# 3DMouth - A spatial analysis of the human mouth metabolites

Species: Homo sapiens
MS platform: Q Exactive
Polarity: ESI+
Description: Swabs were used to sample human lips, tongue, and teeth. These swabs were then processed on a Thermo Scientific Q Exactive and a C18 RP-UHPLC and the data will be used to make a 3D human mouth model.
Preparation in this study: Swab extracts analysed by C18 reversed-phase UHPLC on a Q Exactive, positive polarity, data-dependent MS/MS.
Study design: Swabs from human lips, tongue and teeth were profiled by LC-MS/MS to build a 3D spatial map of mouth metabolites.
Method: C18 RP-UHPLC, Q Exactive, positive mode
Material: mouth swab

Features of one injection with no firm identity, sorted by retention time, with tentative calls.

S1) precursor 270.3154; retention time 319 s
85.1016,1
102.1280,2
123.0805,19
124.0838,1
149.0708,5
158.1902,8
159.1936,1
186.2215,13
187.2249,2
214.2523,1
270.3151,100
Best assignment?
Composition C18H40N+; not identified further.

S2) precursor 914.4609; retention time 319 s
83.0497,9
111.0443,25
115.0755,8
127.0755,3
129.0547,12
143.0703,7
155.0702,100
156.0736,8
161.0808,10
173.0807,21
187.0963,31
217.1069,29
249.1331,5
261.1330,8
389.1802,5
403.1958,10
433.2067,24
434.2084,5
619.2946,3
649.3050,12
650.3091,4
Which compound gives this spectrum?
C41H72NO21+; most likely C41H68O21 as [M+NH4]+. No structure assigned. Estimated probability 0.90.
Peaks:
m/z 83.0497 C5H7O+
m/z 111.0443 C6H7O2+
m/z 115.0755 C6H11O2+
m/z 129.0547 C6H9O3+
m/z 143.0703 C7H11O3+
m/z 161.0808 C7H13O4+
m/z 187.0963 C9H15O4+
m/z 217.1069 C10H17O5+
m/z 249.1331 C11H21O6+
m/z 261.1330 C12H21O6+
m/z 649.3050 C30H49O15+

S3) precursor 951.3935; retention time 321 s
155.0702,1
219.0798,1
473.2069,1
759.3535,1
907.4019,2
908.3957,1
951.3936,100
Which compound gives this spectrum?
Precursor loses HNCO to 908.3957, CO2 to 907.4019.

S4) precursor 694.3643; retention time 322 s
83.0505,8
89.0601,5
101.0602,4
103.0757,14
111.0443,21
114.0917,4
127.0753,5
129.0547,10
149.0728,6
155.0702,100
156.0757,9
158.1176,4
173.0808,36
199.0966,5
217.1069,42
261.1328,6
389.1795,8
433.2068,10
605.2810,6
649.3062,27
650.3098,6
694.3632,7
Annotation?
Precursor loses C2H7N to 649.3062. By mass alone: 89.0601 C4H9O2+.

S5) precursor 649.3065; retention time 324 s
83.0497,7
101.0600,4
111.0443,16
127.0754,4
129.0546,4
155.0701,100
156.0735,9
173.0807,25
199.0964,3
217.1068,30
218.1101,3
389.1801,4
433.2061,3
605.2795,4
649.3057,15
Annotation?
Best ion formula, uncertain: C30H49O15+. Estimated probability 0.66.
Chance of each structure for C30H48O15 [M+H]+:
O=C1CCCCC(=O)OCCOCCOC(=O)CCCCC(=O)OCCOCCOC(=O)CCCCC(=O)OCCOCCO1 (in silico): 0.22
something else: 0.78
Peaks:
m/z 83.0497 C5H7O+
m/z 111.0443 C6H7O2+
m/z 127.0754 C7H11O2+
m/z 217.1068 C10H17O5+
m/z 389.1801 C18H29O9+
m/z 605.2795 C28H45O14+ (C2H4O lost)
m/z 649.3057 C30H49O15+ (precursor)

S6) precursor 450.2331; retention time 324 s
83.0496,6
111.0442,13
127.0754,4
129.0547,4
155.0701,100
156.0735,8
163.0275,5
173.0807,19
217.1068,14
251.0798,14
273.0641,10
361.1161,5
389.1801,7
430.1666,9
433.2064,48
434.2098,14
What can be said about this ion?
Likely 1,4,7,14,17,20-hexaoxacyclohexacosane-8,13,21,26-tetrone, O=C1CCCCC(=O)OCCOCCOC(=O)CCCCC(=O)OCCOCCO1 (C20H32O10, [M+NH4]+). Likely class: Carboxylic acids and derivatives. Estimated probability 0.72.
Chance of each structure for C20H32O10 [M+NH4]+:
1,4,7,14,17,20-hexaoxacyclohexacosane-8,13,21,26-tetrone, O=C1CCCCC(=O)OCCOCCOC(=O)CCCCC(=O)OCCOCCO1: 0.72
something else: 0.28
Peaks:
m/z 83.0496 C5H7O+
m/z 111.0442 C6H7O2+
m/z 127.0754 C7H11O2+
m/z 217.1068 C10H17O5+
m/z 251.0798 C9H15O8+ (C11H21NO2 lost)
m/z 389.1801 C18H29O9+ (C2H7NO lost)
m/z 433.2064 C20H33O10+ (NH3 lost)

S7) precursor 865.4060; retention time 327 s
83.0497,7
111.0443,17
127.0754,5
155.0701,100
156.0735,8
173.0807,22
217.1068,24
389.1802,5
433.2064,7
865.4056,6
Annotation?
Best ion formula, uncertain: C40H65O20+. Estimated probability 0.81.
Peaks:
m/z 83.0497 C5H7O+
m/z 111.0443 C6H7O2+
m/z 127.0754 C7H11O2+
m/z 217.1068 C10H17O5+
m/z 865.4056 C40H65O20+ (precursor)

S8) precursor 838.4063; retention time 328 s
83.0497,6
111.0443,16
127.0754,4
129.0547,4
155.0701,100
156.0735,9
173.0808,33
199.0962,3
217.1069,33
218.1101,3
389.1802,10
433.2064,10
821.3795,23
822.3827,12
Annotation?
C38H64NO19+; most likely C38H60O19 as [M+NH4]+. No structure assigned. Estimated probability 0.89.
Peaks:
m/z 83.0497 C5H7O+
m/z 111.0443 C6H7O2+
m/z 127.0754 C7H11O2+
m/z 217.1069 C10H17O5+
m/z 821.3795 C38H61O19+ (NH3 lost)
m/z 822.3827 C37H60NO19+ (CH4 lost)

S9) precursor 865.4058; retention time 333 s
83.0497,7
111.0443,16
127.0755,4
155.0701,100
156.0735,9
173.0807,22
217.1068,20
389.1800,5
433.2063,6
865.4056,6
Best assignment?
Best ion formula, uncertain: C40H65O20+. Estimated probability 0.81.
Peaks:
m/z 83.0497 C5H7O+
m/z 111.0443 C6H7O2+
m/z 127.0755 C7H11O2+
m/z 217.1068 C10H17O5+
m/z 865.4056 C40H65O20+ (precursor)

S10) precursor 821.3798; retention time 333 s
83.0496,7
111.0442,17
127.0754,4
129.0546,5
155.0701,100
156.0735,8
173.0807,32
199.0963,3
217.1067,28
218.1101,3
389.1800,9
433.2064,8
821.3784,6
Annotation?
Best ion formula, uncertain: C38H61O19+. Estimated probability 0.58.
Chance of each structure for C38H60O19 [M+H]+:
O=C1CCCCC(=O)OCCOCCOC(=O)CCCCC(=O)OCCOC(=O)CCCCC(=O)OCCOCCOC(=O)CCCCC(=O)OCCOCCO1 (in silico): 0.18
something else: 0.82
Peaks:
m/z 83.0496 C5H7O+
m/z 111.0442 C6H7O2+
m/z 127.0754 C7H11O2+
m/z 129.0546 C6H9O3+
m/z 217.1067 C10H17O5+
m/z 821.3784 C38H61O19+ (precursor)

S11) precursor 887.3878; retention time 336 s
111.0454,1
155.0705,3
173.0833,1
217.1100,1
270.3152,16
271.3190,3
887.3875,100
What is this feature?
Best ion formula, uncertain: C40H64NaO20+. This scan alone may not settle the call.

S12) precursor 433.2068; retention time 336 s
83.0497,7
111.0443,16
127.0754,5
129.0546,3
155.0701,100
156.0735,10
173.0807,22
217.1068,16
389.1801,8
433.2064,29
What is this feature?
[M+H]+ of C20H32O10; best candidate, uncertain: 1,4,7,14,17,20-hexaoxacyclohexacosane-8,13,21,26-tetrone, O=C1CCCCC(=O)OCCOCCOC(=O)CCCCC(=O)OCCOCCO1. Likely class: Carboxylic acids and derivatives. Estimated probability 0.67.
Chance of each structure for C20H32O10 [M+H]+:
1,4,7,14,17,20-hexaoxacyclohexacosane-8,13,21,26-tetrone, O=C1CCCCC(=O)OCCOCCOC(=O)CCCCC(=O)OCCOCCO1: 0.67
something else: 0.33
Peaks:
m/z 83.0497 C5H7O+
m/z 111.0443 C6H7O2+
m/z 127.0754 C7H11O2+
m/z 217.1068 C10H17O5+
m/z 389.1801 C18H29O9+ (C2H4O lost)
m/z 433.2064 C20H33O10+ (precursor)

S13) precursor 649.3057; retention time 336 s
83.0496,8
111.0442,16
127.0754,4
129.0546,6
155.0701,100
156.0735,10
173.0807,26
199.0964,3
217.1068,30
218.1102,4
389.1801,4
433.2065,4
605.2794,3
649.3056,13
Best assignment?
Best ion formula, uncertain: C30H49O15+. Estimated probability 0.66.
Chance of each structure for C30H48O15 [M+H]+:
O=C1CCCCC(=O)OCCOCCOC(=O)CCCCC(=O)OCCOCCOC(=O)CCCCC(=O)OCCOCCO1 (in silico): 0.22
something else: 0.78
Peaks:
m/z 83.0496 C5H7O+
m/z 111.0442 C6H7O2+
m/z 127.0754 C7H11O2+
m/z 129.0546 C6H9O3+
m/z 217.1068 C10H17O5+
m/z 389.1801 C18H29O9+
m/z 649.3056 C30H49O15+ (precursor)

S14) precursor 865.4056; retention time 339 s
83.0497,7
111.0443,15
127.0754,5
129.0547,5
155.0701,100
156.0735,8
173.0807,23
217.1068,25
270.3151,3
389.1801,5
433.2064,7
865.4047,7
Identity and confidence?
Best ion formula, uncertain: C40H65O20+. Estimated probability 0.81.
Peaks:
m/z 83.0497 C5H7O+
m/z 111.0443 C6H7O2+
m/z 127.0754 C7H11O2+
m/z 129.0547 C6H9O3+
m/z 217.1068 C10H17O5+
m/z 865.4047 C40H65O20+ (precursor)

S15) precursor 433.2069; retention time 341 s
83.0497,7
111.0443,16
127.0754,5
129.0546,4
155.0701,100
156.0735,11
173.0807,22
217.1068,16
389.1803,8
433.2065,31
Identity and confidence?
[M+H]+ of C20H32O10; best candidate, uncertain: 1,4,7,14,17,20-hexaoxacyclohexacosane-8,13,21,26-tetrone, O=C1CCCCC(=O)OCCOCCOC(=O)CCCCC(=O)OCCOCCO1. Likely class: Carboxylic acids and derivatives. Estimated probability 0.67.
Chance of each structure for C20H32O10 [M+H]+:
1,4,7,14,17,20-hexaoxacyclohexacosane-8,13,21,26-tetrone, O=C1CCCCC(=O)OCCOCCOC(=O)CCCCC(=O)OCCOCCO1: 0.67
something else: 0.33
Peaks:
m/z 83.0497 C5H7O+
m/z 111.0443 C6H7O2+
m/z 127.0754 C7H11O2+
m/z 217.1068 C10H17O5+
m/z 389.1803 C18H29O9+ (C2H4O lost)
m/z 433.2065 C20H33O10+ (precursor)

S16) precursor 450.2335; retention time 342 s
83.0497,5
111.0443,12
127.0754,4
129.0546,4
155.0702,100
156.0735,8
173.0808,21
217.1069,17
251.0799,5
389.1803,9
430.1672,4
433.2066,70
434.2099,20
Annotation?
Likely 1,4,7,14,17,20-hexaoxacyclohexacosane-8,13,21,26-tetrone, O=C1CCCCC(=O)OCCOCCOC(=O)CCCCC(=O)OCCOCCO1 (C20H32O10, [M+NH4]+). Likely class: Carboxylic acids and derivatives. Estimated probability 0.74.
Chance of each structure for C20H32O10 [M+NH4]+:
1,4,7,14,17,20-hexaoxacyclohexacosane-8,13,21,26-tetrone, O=C1CCCCC(=O)OCCOCCOC(=O)CCCCC(=O)OCCOCCO1: 0.74
something else: 0.26
Peaks:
m/z 83.0497 C5H7O+
m/z 111.0443 C6H7O2+
m/z 217.1069 C10H17O5+
m/z 389.1803 C18H29O9+ (C2H7NO lost)
m/z 433.2066 C20H33O10+ (NH3 lost)

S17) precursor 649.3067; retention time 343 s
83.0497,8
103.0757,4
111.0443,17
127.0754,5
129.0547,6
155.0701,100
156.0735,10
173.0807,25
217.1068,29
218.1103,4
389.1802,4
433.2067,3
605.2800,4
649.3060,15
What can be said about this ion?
Best ion formula, uncertain: C30H49O15+. Estimated probability 0.66.
Chance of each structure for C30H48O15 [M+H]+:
O=C1CCCCC(=O)OCCOCCOC(=O)CCCCC(=O)OCCOCCOC(=O)CCCCC(=O)OCCOCCO1 (in silico): 0.22
something else: 0.78
Peaks:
m/z 83.0497 C5H7O+
m/z 103.0757 C5H11O2+
m/z 111.0443 C6H7O2+
m/z 127.0754 C7H11O2+
m/z 129.0547 C6H9O3+
m/z 217.1068 C10H17O5+
m/z 649.3060 C30H49O15+ (precursor)

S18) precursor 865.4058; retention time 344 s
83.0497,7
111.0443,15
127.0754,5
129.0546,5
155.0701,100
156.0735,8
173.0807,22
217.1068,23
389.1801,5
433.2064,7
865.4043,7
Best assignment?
Best ion formula, uncertain: C40H65O20+. Estimated probability 0.81.
Peaks:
m/z 83.0497 C5H7O+
m/z 111.0443 C6H7O2+
m/z 127.0754 C7H11O2+
m/z 129.0546 C6H9O3+
m/z 217.1068 C10H17O5+
m/z 865.4043 C40H65O20+ (precursor)

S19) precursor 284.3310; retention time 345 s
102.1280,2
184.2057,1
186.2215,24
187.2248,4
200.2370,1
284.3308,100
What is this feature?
Best ion formula, uncertain: C19H42N+. Estimated probability 0.77.
Peaks:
m/z 102.1280 C6H16N+ (C13H26 lost)
m/z 186.2215 C12H28N+ (C7H14 lost)
m/z 284.3308 C19H42N+ (precursor)

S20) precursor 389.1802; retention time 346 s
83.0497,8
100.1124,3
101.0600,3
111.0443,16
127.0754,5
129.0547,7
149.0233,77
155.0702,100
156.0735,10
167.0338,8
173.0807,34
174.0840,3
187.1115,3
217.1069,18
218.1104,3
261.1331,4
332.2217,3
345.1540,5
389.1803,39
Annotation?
[M+H]+ of C18H28O9; best candidate, uncertain: 1,4,7,14,17-pentaoxacyclotricosane-8,13,18,23-tetrone, O=C1CCCCC(=O)OCCOC(=O)CCCCC(=O)OCCOCCO1. Estimated probability 0.65.
Chance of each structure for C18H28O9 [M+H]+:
1,4,7,14,17-pentaoxacyclotricosane-8,13,18,23-tetrone, O=C1CCCCC(=O)OCCOC(=O)CCCCC(=O)OCCOCCO1: 0.65
something else: 0.35
Peaks:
m/z 83.0497 C5H7O+
m/z 111.0443 C6H7O2+
m/z 127.0754 C7H11O2+
m/z 129.0547 C6H9O3+
m/z 149.0233 C8H5O3+
m/z 167.0338 C8H7O4+
m/z 217.1069 C10H17O5+ (C8H12O4 lost)
m/z 345.1540 C16H25O8+ (C2H4O lost)
m/z 389.1803 C18H29O9+ (precursor)

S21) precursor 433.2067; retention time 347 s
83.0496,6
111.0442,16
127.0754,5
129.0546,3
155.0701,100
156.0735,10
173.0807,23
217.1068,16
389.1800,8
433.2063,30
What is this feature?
[M+H]+ of C20H32O10; best candidate, uncertain: 1,4,7,14,17,20-hexaoxacyclohexacosane-8,13,21,26-tetrone, O=C1CCCCC(=O)OCCOCCOC(=O)CCCCC(=O)OCCOCCO1. Likely class: Carboxylic acids and derivatives. Estimated probability 0.67.
Chance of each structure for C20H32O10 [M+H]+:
1,4,7,14,17,20-hexaoxacyclohexacosane-8,13,21,26-tetrone, O=C1CCCCC(=O)OCCOCCOC(=O)CCCCC(=O)OCCOCCO1: 0.67
something else: 0.33
Peaks:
m/z 83.0496 C5H7O+
m/z 111.0442 C6H7O2+
m/z 127.0754 C7H11O2+
m/z 217.1068 C10H17O5+
m/z 389.1800 C18H29O9+ (C2H4O lost)
m/z 433.2063 C20H33O10+ (precursor)

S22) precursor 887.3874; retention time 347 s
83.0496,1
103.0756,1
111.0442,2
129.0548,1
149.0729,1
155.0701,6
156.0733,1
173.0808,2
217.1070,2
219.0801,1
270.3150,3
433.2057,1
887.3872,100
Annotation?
C40H64NaO20+; most likely C40H64O20 as [M+Na]+. No structure assigned. This ion alone may not settle the call. Estimated probability 0.84.
Peaks:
m/z 83.0496 C5H7O+
m/z 103.0756 C5H11O2+
m/z 111.0442 C6H7O2+
m/z 129.0548 C6H9O3+
m/z 887.3872 C40H64NaO20+ (precursor)
